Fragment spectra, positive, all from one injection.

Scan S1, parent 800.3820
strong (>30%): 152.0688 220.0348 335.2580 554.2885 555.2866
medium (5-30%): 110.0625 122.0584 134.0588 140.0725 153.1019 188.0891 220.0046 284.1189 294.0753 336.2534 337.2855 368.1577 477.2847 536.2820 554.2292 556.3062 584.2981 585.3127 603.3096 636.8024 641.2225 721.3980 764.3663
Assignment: Fragments with one fitting formula: 153.1019 C8H13N2O+. No confident formula. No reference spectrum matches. Eluted at 348 s.

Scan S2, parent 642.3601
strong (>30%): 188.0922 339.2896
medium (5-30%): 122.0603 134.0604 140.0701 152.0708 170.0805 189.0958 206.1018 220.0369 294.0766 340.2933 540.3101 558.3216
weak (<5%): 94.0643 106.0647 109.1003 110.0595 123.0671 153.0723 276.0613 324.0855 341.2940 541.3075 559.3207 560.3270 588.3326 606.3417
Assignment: Fragments with one fitting formula: 152.0708 C8H10NO2+, 122.0603 C7H8NO+. No confident formula. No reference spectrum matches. Eluted at 393 s.

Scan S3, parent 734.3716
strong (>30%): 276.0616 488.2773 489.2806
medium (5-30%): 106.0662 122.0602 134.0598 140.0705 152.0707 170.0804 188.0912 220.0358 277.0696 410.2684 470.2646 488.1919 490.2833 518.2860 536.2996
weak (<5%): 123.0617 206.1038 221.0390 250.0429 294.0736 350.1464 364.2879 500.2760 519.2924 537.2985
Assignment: Fragments with one fitting formula: 152.0707 C8H10NO2+, 140.0705 C7H10NO2+, 122.0602 C7H8NO+. No confident formula. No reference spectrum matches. Eluted at 350 s.

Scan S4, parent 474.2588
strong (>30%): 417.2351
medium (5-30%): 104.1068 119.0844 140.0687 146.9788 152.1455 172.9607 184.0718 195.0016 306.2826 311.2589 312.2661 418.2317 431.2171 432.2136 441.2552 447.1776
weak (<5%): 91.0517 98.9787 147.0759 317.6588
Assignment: Likely the lipid LPE 16:1 (C21H42NO7P, [M+Na]+). This scan alone may not settle the call. Eluted at 371 s.
Peaks:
  104.1068 C5H14NO+
  119.0844 C9H11+
  140.0687 C5H11NNaO2+
  172.9607 C3H3NaO5P+
  195.0016 C3H9NaO6P+
  311.2589 C19H35O3+ (C2H7NNaO4P lost)
  417.2351 C19H39NaO6P+ (C2H3NO lost)
  418.2317 C18H38NNaO6P+ (C3H4O lost)
  431.2171 C19H37NaO7P+ (C2H5N lost)

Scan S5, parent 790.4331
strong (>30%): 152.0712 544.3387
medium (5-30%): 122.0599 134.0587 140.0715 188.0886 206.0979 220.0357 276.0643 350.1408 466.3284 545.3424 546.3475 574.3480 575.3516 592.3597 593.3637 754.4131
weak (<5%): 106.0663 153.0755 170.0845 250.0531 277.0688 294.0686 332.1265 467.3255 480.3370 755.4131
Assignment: Mass differences fit C12H20O10 to 466.3284. Fragments with one fitting formula: 122.0599 C7H8NO+. No confident formula. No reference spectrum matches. Eluted at 412 s.

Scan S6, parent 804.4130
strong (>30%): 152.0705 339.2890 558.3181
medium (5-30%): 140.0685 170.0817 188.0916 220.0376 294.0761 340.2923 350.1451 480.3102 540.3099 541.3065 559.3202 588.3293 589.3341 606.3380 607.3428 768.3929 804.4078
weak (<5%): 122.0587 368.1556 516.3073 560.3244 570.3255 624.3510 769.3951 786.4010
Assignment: Mass differences fit 2 H2O to 768.3929. Fragments with one fitting formula: 152.0705 C8H10NO2+. No confident formula. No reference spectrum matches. Eluted at 380 s.

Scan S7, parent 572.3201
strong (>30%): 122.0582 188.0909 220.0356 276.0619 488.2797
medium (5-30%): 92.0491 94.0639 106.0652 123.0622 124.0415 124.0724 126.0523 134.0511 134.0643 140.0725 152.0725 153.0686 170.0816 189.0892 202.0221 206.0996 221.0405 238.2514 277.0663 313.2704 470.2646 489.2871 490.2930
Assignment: Fragments with one fitting formula: 170.0816 C8H12NO3+, 106.0652 C7H8N+, 92.0491 C6H6N+. No confident formula. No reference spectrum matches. Eluted at 359 s.

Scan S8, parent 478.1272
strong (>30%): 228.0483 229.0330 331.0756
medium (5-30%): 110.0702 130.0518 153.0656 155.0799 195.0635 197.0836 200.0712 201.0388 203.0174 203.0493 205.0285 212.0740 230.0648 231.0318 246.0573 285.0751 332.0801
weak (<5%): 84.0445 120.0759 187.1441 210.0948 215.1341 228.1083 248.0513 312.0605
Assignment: [M+H]+ of C21H23N3O8S; a weak lead is CC1=C(SCC(NC(=O)CCC(N)C(=O)O)C(=O)NCC(=O)O)C(=O)c2ccccc2C1=O or something close to it. Class: Carboxylic acids and derivatives. Eluted at 226 s.
Peaks:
  84.0445 C4H6NO+
  110.0702 C5H8N3+
  120.0759 C3H10N3O2+
  153.0656 C7H9N2O2+
  197.0836 C7H17O4S+
  200.0712 C12H10NO2+
  201.0388 C8H9O6+
  203.0174 C7H7O7+
  210.0948 C11H16NOS+
  212.0740 C10H14NO2S+
  228.0483 C13H10NOS+
  229.0330 C9H9O7+
  230.0648 C9H12NO6+
  231.0318 C9H11O5S+
  246.0573 C13H12NO2S+
  312.0605 C15H10N3O5+ (C6H14O3S lost)
  331.0756 C16H15N2O4S+ (C5H9NO4 lost)
Structure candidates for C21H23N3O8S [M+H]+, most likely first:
  0.41 CC1=C(SCC(NC(=O)CCC(N)C(=O)O)C(=O)NCC(=O)O)C(=O)c2ccccc2C1=O
  0.14 CC1=C(SCC(NC(=O)C(N)CCC(=O)O)C(=O)NCC(=O)O)C(=O)c2ccccc2C1=O
  0.03 NC(CCC(=O)NC(CSCC1=CC(=O)c2ccccc2C1=O)C(=O)NCC(=O)O)C(=O)O (in silico)
  0.42 none of these

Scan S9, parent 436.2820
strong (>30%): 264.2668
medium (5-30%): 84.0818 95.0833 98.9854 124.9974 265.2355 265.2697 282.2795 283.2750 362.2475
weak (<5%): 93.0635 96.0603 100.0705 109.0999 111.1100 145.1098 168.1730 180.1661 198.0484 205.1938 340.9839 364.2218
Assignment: Tentative composition C21H43NO6P+. This scan alone may not settle the call. Eluted at 380 s.
Peaks:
  264.2668 C18H34N+ (C3H9O6P lost)
  282.2795 C18H36NO+ (C3H7O5P lost)
  364.2218 C17H35NO5P+ (C4H8O lost)

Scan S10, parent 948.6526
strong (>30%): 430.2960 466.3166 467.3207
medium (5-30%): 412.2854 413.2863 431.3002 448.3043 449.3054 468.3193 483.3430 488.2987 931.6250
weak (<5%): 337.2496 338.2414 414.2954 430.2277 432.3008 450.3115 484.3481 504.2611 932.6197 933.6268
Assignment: Tentatively glycocholic acid, CC(CCC(=O)NCC(=O)O)C1CCC2C3C(O)CC4CC(O)CCC4(C)C3CC(O)C12C (C26H43NO6, [2M+NH4]+). This ion alone may not settle the call. Eluted at 297 s.
Peaks:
  412.2854 C26H38NO3+
  430.2960 C26H40NO4+
  448.3043 C26H42NO5+
  466.3166 C26H44NO6+
  488.2987 C28H42NO6+
  931.6250 C52H87N2O12+ (NH3 lost)

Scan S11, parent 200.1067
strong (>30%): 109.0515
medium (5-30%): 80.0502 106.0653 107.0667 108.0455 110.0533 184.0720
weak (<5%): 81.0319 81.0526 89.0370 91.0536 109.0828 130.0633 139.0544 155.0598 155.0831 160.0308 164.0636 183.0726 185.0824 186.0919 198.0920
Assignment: C13H14NO+; most likely C13H13NO as [M+H]+. No structure assigned. This scan alone may not settle the call. Eluted at 327 s.
Peaks:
  80.0502 C5H6N+ (C8H8O lost)
  106.0653 C7H8N+ (C6H6O lost)
  109.0515 C6H7NO+•

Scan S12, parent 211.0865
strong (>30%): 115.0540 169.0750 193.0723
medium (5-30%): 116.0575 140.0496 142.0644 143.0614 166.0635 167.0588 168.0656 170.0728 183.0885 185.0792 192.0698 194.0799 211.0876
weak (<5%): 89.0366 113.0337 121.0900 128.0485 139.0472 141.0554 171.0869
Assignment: Mass differences fit C2H2O to 169.0750. Fragments with one fitting formula: 142.0644 C10H8N+, 115.0540 C9H7+. No confident formula. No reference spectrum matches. Eluted at 304 s.

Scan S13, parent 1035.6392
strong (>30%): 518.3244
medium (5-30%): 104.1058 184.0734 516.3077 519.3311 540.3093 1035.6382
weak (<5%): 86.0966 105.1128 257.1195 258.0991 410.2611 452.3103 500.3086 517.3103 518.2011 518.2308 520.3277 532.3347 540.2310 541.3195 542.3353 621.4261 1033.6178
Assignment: Tentative composition C52H97N2O14P2+. Class: Glycerophospholipids. Eluted at 369 s.
Peaks:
  104.1058 C5H14NO+
  184.0734 C5H15NO4P+
  1035.6382 C52H97N2O14P2+ (precursor)

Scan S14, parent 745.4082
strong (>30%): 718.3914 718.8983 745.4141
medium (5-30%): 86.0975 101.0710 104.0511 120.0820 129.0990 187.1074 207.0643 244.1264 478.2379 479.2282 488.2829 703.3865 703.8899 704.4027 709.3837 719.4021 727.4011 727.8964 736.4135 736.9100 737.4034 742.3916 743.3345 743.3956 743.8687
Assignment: Mass differences fit 2 H2O to 709.3837. Fragments with one fitting formula: 101.0710 C4H9N2O+. No confident formula. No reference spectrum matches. Eluted at 235 s.

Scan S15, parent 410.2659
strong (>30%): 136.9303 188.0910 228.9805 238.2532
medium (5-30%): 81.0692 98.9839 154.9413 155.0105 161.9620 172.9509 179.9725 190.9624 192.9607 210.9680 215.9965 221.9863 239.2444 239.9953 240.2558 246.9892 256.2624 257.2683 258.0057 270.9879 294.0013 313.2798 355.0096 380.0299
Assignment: The ion is C19H41NO6P+. This scan alone may not settle the call. Eluted at 372 s.

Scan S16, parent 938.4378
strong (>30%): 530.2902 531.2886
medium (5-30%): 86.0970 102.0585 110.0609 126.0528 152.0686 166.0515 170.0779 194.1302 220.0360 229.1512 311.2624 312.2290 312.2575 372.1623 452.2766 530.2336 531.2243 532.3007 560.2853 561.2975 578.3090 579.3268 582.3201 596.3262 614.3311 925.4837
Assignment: Mass differences fit C12H20O10 to 614.3311. Fragments with one fitting formula: 86.0970 C5H12N+. No confident formula. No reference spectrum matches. Eluted at 346 s.

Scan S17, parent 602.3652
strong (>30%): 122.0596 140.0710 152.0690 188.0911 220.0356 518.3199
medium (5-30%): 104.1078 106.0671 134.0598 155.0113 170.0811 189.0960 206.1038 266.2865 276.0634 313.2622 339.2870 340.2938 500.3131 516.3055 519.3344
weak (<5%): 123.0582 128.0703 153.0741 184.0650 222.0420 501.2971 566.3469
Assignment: Fragments with one fitting formula: 170.0811 C8H12NO3+, 140.0710 C7H10NO2+. No confident formula. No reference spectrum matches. Eluted at 390 s.

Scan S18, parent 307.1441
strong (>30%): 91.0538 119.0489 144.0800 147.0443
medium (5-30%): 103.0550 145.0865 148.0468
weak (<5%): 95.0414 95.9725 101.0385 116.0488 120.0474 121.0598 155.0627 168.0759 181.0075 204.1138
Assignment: Tentatively O=C(C=Cc1ccc(O)cc1)NCCc1c[nH]c2ccccc12 (C19H18N2O2, [M+H]+). Eluted at 299 s.
Peaks:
  91.0538 C7H7+
  119.0489 C8H7O+ (C11H12N2O lost)
  144.0800 C10H10N+ (C9H9NO2 lost)
  147.0443 C9H7O2+ (C10H12N2 lost)
Structure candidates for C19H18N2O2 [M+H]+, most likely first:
  0.55 O=C(C=Cc1ccc(O)cc1)NCCc1c[nH]c2ccccc12
  0.03 O=C(C=Cc1ccc(O)cc1)NCCc1cc2ccccc2[nH]1
  0.42 none of these

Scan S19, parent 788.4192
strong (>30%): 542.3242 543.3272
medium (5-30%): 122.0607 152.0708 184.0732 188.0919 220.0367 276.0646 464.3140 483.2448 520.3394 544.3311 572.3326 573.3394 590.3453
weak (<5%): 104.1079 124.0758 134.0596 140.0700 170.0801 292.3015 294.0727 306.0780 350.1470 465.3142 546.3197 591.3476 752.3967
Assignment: Mass differences fit C12H20O10 to 464.3140. Fragments with one fitting formula: 152.0708 C8H10NO2+. No confident formula. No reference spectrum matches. Eluted at 389 s.

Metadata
Sample origin: Mus musculus
Instrument: maXis
Study design: Antibiotic-treated mice were gavaged with individual bile acids (glycocholic, taurocholic, tyrosocholic, or a phenylalanocholic/leucocholic/tyrosocholic mix) or vehicle. Tissues and blood from many body sites were profiled by LC-MS to map bile acid distribution.
Background: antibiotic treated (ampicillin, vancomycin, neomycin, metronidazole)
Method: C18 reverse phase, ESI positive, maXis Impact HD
Treatment: gavage of Glycocholic acid
Material: stomach
Health: healthy
Extract: methanol-water (7:3)
Title: Antibiotic Mice All Tissue
